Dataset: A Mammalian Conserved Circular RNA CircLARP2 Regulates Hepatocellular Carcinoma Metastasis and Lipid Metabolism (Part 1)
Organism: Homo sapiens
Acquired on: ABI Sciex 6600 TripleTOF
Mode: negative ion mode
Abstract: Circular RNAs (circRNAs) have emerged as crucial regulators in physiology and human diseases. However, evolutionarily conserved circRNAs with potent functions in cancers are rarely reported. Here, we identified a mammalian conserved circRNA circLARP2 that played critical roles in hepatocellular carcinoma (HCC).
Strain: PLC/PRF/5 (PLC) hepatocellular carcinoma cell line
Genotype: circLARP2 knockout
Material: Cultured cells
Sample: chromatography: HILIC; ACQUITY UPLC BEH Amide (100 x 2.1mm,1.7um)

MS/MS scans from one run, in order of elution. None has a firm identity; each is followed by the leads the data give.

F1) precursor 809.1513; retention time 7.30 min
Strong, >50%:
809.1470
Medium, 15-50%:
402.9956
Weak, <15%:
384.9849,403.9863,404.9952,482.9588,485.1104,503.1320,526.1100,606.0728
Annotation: Ion formula probably C25H39N4O22P2-.
Peak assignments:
  809.1470 = C25H39N4O22P2- (precursor)
  606.0728 = C17H26N3O17P2-
Ranked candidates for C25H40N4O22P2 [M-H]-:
  CC(=O)NC1C(OC2C(O)C(CO)OC(OP(=O)(O)OP(=O)(O)OCC3OC(n4ccc(=O)[nH]c4=O)C(O)C3O)C2NC(C)=O)OC(CO)C(O)C1O, p=0.24
  CC(=O)NC1C(OC2C(CO)OC(OP(=O)(O)OP(=O)(O)OCC3OC(n4ccc(=O)[nH]c4=O)C(O)C3O)C(NC(C)=O)C2O)OC(CO)C(O)C1O, p=0.18
  not listed, p=0.58

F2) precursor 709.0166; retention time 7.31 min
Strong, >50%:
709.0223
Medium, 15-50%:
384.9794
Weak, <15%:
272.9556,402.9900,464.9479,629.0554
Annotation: Ion C18H24N4O20P3-, likely [M-H]- of C18H25N4O20P3; structure open.
Peak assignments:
  709.0223 = C18H24N4O20P3- (precursor)
  629.0554 = C18H23N4O17P2- (HPO3 lost)
Ranked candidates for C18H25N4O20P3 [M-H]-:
  O=c1ccn(C2OC(COP(=O)(O)OP(=O)(O)OP(=O)(O)OCC3OC(n4ccc(=O)[nH]c4=O)C(O)C3O)C(O)C2O)c(=O)[nH]1, p=0.28
  O=c1ccn(C2OC(COP(=O)(O)OC3C(COP(=O)(O)O)OC(n4ccc(=O)[nH]c4=O)C3O)C(OP(=O)(O)O)C2O)c(=O)[nH]1, p=0.15
  O=c1ccn(C2OC(COP(=O)(OCC3OC(n4ccc(=O)[nH]c4=O)C(O)C3O)OP(=O)(O)OP(=O)(O)O)C(O)C2O)c(=O)[nH]1, p=0.10
  O=c1ccn(C2OC(COP(=O)(O)OC3C(CO)OC(n4ccc(=O)[nH]c4=O)C3OP(=O)(O)OP(=O)(O)O)C(O)C2O)c(=O)[nH]1, p=0.06
  O=c1ccn(C2OC(COP(=O)(O)OP(=O)(O)OC3C(COP(=O)(O)O)OC(n4ccc(=O)[nH]c4=O)C3O)C(O)C2O)c(=O)[nH]1 (in silico), p=0.04
  not listed, p=0.37

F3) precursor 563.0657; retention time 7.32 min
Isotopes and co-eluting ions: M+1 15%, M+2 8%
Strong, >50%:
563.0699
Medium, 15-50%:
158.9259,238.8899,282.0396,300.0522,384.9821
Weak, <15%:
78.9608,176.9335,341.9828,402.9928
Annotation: Ion C16H25N2O16P2-, likely [M-H]- of C16H26N2O16P2; structure open.

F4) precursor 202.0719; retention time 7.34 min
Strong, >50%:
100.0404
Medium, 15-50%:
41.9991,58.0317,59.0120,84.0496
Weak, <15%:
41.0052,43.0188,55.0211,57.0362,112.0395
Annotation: Ion C8H12NO5-, likely [M-H]- of C8H13NO5; structure open.
Peak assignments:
  112.0395 = C5H6NO2- (C3H6O3 lost)
  100.0404 = C4H6NO2-
  57.0362 = C3H5O-
  43.0188 = C2H3O-
  41.9991 = CNO-

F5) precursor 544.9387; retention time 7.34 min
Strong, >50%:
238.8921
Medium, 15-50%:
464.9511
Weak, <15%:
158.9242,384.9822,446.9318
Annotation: Reads as inorganic or metal-containing ion.

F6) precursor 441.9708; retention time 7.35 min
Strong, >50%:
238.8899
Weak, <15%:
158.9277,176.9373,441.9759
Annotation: Reads as inorganic or metal-containing ion.

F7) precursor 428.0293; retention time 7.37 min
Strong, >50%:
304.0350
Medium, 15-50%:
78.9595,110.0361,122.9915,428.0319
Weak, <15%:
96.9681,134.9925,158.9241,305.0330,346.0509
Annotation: Ion formula C11H16N3O11P2-; adduct and structure open. A better scan would help confirm this.

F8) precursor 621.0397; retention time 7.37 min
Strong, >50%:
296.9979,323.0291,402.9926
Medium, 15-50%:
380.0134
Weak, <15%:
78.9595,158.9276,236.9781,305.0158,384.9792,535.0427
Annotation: Ion C17H23N2O19P2-, likely [M-H]- of C17H24N2O19P2; structure open.
Peak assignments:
  78.9595 = O3P-
Ranked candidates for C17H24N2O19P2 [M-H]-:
  CC(=O)OC1C(O)C(OP(=O)(O)OP(=O)(O)OCC2OC(n3ccc(=O)[nH]c3=O)C(O)C2O)OC(C(=O)O)C1O (in silico), p=0.11
  CC(=O)OC1C(C(=O)O)OC(OP(=O)(O)OP(=O)(O)OCC2OC(n3ccc(=O)[nH]c3=O)C(O)C2O)C(O)C1O (in silico), p=0.05
  CC(=O)OC1C(OP(=O)(O)OP(=O)(O)OCC2OC(n3ccc(=O)[nH]c3=O)C(O)C2O)OC(C(=O)O)C(O)C1O (in silico), p=0.03
  not listed, p=0.81

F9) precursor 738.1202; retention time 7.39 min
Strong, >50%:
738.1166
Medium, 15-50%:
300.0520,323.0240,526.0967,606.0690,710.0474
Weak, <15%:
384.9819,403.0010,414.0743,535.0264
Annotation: Ion formula probably C22H34N3O21P2-. A better scan would help confirm this.

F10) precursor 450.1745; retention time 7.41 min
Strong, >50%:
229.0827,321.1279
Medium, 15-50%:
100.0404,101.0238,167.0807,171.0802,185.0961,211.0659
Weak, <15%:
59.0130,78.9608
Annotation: Ion C17H28N3O11-, likely [M-H]- of C17H29N3O11; structure open. A better scan would help confirm this.
Peak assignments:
  321.1279 = C12H21N2O8-
  229.0827 = C9H13N2O5-
  185.0961 = C13H13O-
  167.0807 = C8H11N2O2-
  101.0238 = C4H5O3-
  100.0404 = C4H6NO2-
  59.0130 = C2H3O2-
Ranked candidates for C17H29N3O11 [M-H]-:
  CC(=O)NC1C(OC(C)C(N)C(=O)NC(CCC(=O)O)C(=O)O)OC(CO)C(O)C1O (in silico), p=0.11
  not listed, p=0.89

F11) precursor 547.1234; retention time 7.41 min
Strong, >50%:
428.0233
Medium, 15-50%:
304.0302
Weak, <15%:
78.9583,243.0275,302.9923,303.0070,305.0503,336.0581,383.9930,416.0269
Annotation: Unassigned. The spectrum may be mixed.

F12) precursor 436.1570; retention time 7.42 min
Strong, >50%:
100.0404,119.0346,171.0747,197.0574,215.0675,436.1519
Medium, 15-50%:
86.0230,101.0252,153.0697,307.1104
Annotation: Ion C16H26N3O11-, likely [M-H]- of C16H27N3O11; structure open.
Peak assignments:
  436.1519 = C16H26N3O11- (precursor)
  215.0675 = C8H11N2O5-
  197.0574 = C8H9N2O4-
  153.0697 = C12H9-
  119.0346 = C4H7O4-
  101.0252 = C4H5O3-
  100.0404 = C4H6NO2-
  86.0230 = C3H4NO2-

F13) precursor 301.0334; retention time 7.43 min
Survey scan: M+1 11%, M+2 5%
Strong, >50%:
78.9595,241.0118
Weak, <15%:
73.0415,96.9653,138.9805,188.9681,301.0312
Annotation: Ion formula probably C8H14O10P-.
Peak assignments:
  301.0312 = C8H14O10P- (precursor)
  241.0118 = C6H10O8P- (C2H4O2 lost)
  138.9805 = C2H4O5P-
  78.9595 = O3P-

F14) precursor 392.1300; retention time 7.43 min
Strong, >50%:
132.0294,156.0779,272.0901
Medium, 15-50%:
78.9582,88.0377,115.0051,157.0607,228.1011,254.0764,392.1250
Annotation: Unassigned.

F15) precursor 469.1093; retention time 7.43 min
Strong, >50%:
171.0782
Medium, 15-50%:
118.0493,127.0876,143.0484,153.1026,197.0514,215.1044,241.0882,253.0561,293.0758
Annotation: Mass differences fit C6H8O6 to 293.0758. Small ions: 118.0493 C4H8NO3-.

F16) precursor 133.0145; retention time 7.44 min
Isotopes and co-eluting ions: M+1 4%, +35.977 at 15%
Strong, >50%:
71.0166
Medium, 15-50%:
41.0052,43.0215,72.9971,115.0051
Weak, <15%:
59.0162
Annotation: Ion formula C4H5O5-; adduct and structure open. Some main peaks are unassigned, so the spectrum may be mixed.

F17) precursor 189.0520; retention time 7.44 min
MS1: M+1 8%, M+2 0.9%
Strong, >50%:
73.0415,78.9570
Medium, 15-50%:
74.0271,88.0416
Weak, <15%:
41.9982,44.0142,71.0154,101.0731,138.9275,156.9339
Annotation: Likely Glycyl-dl-aspartic acid, NCC(=O)NC(CC(=O)O)C(=O)O or a close isomer (C6H10N2O5, [M-H]-).
Peak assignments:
  101.0731 = C4H9N2O- (C2O4 lost)
  88.0416 = C3H6NO2-
  73.0415 = C2H5N2O-
  71.0154 = C3H3O2-
  44.0142 = CH2NO-
  41.9982 = CNO-
Ranked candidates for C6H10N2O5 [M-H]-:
  Glycyl-dl-aspartic acid, NCC(=O)NC(CC(=O)O)C(=O)O, p=0.78
  not listed, p=0.22

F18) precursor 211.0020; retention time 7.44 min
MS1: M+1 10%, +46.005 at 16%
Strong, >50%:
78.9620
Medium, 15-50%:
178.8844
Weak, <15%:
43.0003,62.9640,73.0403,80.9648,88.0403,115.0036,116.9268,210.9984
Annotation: Reads as inorganic or metal-containing ion.

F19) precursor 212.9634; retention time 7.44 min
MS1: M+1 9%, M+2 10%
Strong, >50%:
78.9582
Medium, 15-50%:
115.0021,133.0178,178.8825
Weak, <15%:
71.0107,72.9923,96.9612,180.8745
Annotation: Reads as inorganic or metal-containing ion. A better scan would help confirm this.

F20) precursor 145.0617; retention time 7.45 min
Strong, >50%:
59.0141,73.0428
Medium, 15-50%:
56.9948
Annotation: Ion C5H9N2O3-, likely [M-H]- of C5H10N2O3; structure open. Some main peaks are unassigned, so the spectrum may be mixed.

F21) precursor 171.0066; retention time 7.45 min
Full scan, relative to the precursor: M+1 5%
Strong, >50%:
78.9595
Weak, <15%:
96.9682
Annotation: Ion formula probably C3H8O6P-. Possibly formed in the source.
Peak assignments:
  96.9682 = H2O4P- (C3H6O2 lost)
  78.9595 = O3P- (C3H8O3 lost)

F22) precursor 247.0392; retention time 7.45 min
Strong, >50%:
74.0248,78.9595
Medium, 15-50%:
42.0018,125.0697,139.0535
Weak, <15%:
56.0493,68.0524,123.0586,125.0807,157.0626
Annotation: Ion C8H11N2O5S-, likely [M-H]- of C8H12N2O5S; structure open.

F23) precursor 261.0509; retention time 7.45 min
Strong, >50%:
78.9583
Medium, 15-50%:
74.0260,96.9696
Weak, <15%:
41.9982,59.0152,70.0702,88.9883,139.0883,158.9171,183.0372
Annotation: Reads as inorganic or metal-containing ion. A better scan would help confirm this.

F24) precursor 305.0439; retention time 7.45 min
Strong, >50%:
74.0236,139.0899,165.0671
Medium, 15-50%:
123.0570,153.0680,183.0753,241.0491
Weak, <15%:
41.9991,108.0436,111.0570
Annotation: Ion formula probably C10H13N2O7S-.
Peak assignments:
  165.0671 = C8H9N2O2-
  153.0680 = C7H9N2O2-
  123.0570 = C6H7N2O-
  111.0570 = C5H7N2O-
  108.0436 = C6H6NO-
  74.0236 = C2H4NO2-
  41.9991 = CNO-

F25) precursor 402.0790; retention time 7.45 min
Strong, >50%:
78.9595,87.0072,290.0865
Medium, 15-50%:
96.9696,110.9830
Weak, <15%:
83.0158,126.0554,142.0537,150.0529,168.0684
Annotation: Ion formula probably C12H21NO12P-.
Peak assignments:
  290.0865 = C11H16NO8-
  126.0554 = C6H8NO2-
  96.9696 = H2O4P-
  87.0072 = C3H3O3-
  78.9595 = O3P-

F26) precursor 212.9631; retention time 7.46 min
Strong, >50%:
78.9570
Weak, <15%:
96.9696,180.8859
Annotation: Reads as inorganic or metal-containing ion. A better scan would help confirm this.

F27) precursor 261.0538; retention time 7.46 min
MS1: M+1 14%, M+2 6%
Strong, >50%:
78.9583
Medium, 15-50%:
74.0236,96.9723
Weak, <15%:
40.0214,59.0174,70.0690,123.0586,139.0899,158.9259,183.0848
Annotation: Reads as inorganic or metal-containing ion. A better scan would help confirm this.

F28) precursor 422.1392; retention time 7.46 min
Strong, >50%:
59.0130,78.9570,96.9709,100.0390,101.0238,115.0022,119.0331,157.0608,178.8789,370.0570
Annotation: Small ions: 115.0022 C4H3O4-, 59.0130 C2H3O2-.

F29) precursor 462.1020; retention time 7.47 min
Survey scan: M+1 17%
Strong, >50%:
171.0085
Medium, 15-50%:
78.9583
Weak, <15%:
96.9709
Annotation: Ion C14H25NO14P-, likely [M-H]- of C14H26NO14P; structure open.
Peak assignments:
  78.9583 = O3P-
Ranked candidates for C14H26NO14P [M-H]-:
  CC(=O)NC1C(O)CC(OP(=O)(O)OCC(O)CO)(C(=O)O)OC1C(O)C(O)CO (in silico), p=0.17
  not listed, p=0.83

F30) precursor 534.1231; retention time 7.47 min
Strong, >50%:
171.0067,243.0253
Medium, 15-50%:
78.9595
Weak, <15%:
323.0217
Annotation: [M-H]- of C17H30NO16P; a weak lead is COC1OC(COP(=O)(O)OC2(C(=O)O)CC(O)C(NC(C)=O)C(C(O)C(O)CO)O2)C(O)C1O or something close to it.
Peak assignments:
  243.0253 = C6H12O8P-
  171.0067 = C3H8O6P-
  78.9595 = O3P-
Ranked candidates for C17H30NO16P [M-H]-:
  COC1OC(COP(=O)(O)OC2(C(=O)O)CC(O)C(NC(C)=O)C(C(O)C(O)CO)O2)C(O)C1O, p=0.41
  not listed, p=0.59

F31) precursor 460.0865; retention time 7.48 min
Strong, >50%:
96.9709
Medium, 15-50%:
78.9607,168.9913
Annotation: Ion formula probably C14H23NO14P-.
Peak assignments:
  168.9913 = C3H6O6P-
  96.9709 = H2O4P-
  78.9607 = O3P-

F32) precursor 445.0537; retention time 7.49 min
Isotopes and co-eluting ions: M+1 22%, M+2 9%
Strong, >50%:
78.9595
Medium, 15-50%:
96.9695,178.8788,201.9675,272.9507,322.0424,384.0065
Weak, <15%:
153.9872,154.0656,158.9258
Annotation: [M-H]- of C11H20N4O11P2, probably Cdp-ethanolamine, NCCOP(=O)(O)OP(=O)(O)OCC1OC(n2ccc(N)nc2=O)C(O)C1O. Likely class: Pyrimidine nucleotides.
Peak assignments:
  96.9695 = H2O4P- dihydrogen phosphate
  78.9595 = O3P- metaphosphate
Ranked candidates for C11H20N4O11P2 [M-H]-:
  Cdp-ethanolamine, NCCOP(=O)(O)OP(=O)(O)OCC1OC(n2ccc(N)nc2=O)C(O)C1O, p=0.74
  not listed, p=0.26

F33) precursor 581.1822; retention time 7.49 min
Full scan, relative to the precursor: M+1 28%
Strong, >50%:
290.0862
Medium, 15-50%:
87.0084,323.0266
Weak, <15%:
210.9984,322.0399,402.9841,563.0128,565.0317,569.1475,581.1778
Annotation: Ion formula probably C22H33N2O16-.
Peak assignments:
  581.1778 = C22H33N2O16- (precursor)
  323.0266 = C10H11O12-
  322.0399 = C10H12NO11-
  290.0862 = C11H16NO8-
  87.0084 = C3H3O3-

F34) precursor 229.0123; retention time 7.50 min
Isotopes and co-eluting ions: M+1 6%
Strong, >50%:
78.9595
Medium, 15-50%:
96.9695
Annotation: Tentatively Ribose-5-phosphate, O=CC(O)C(O)C(O)COP(=O)(O)O (C5H11O8P, [M-H]-).
Peak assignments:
  96.9695 = H2O4P-
  78.9595 = O3P-
Ranked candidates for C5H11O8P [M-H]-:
  Ribose-5-phosphate, O=CC(O)C(O)C(O)COP(=O)(O)O, p=0.54
  Ribose 5-phosphate, O=P(O)(O)OCC1OC(O)C(O)C1O, p=0.08
  ribose 1-phosphate, O=P(O)(O)OC1OC(CO)C(O)C1O, p=0.06
  not listed, p=0.32
